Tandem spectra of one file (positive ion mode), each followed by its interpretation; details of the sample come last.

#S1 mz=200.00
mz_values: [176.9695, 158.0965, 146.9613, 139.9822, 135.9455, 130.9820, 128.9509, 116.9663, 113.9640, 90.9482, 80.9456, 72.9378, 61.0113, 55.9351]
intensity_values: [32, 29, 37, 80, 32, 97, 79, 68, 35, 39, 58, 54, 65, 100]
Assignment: Reads as inorganic or metal-containing ion. Estimated probability 0.80. It comes off at 59 s.

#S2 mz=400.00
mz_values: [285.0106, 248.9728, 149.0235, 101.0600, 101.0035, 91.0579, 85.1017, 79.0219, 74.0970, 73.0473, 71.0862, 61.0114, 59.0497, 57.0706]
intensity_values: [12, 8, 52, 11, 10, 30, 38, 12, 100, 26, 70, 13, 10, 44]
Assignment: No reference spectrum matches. Formula: undetermined. By mass alone: 101.0600 C5H9O2+, 85.1017 C6H13+, 74.0970 C4H12N+, 71.0862 C5H11+, 59.0497 C3H7O+. It comes off at 56 s.

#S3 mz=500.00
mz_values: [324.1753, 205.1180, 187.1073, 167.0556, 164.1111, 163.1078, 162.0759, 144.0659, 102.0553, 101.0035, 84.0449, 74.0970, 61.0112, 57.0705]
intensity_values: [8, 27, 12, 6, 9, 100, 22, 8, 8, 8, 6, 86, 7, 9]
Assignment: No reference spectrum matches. Formula: undetermined. By mass alone: 163.1078 C6H15N2O3+, 144.0659 C6H10NO3+, 102.0553 C4H8NO2+, 84.0449 C4H6NO+, 74.0970 C4H12N+, 57.0705 C4H9+. It comes off at 56 s.

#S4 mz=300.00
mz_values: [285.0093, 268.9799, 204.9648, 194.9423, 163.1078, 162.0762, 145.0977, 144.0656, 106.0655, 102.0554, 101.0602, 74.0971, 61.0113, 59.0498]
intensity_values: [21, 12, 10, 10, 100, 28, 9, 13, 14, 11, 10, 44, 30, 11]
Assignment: Reads as inorganic or metal-containing ion. A better scan would help confirm this. Estimated probability 0.78. It comes off at 59 s.

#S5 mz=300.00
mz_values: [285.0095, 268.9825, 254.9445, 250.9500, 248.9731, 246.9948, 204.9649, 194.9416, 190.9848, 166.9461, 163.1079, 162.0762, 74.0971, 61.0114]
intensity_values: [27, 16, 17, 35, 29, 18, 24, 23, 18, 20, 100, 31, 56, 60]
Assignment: Reads as inorganic or metal-containing ion. A better scan would help confirm this. Estimated probability 0.78. It comes off at 56 s.

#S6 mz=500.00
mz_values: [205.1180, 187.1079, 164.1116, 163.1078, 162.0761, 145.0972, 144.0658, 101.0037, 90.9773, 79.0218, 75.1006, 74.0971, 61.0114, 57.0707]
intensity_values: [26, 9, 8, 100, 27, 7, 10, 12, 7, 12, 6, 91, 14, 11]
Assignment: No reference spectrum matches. Formula: undetermined. By mass alone: 163.1078 C6H15N2O3+, 145.0972 C6H13N2O2+, 144.0658 C6H10NO3+, 74.0971 C4H12N+. It comes off at 53 s.

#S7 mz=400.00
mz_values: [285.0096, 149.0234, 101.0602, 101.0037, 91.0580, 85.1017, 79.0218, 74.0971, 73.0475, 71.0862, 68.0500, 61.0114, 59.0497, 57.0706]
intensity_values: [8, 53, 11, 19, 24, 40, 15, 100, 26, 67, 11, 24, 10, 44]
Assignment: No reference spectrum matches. Formula: undetermined. By mass alone: 101.0602 C5H9O2+, 85.1017 C6H13+, 74.0971 C4H12N+, 71.0862 C5H11+, 68.0500 C4H6N+, 59.0497 C3H7O+. It comes off at 53 s.

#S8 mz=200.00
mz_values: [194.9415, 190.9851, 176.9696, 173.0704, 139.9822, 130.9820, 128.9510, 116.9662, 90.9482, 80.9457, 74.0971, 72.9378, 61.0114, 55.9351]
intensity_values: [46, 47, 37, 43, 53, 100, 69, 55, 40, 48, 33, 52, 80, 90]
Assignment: Reads as inorganic or metal-containing ion. Estimated probability 0.80. It comes off at 56 s.

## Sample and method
Instrument: Q Exactive HF
Preparation in this study: Natural product mixture at 5 ug/mL; Q Exactive HF; acquisition modes DDA, DIA (SWATH-like) and AIF.
Run type: standard
Method: data-independent acquisition (DIA/SWATH), Q Exactive HF
Material: mixture of natural product standards
Dose: 5 ug/mL
Study: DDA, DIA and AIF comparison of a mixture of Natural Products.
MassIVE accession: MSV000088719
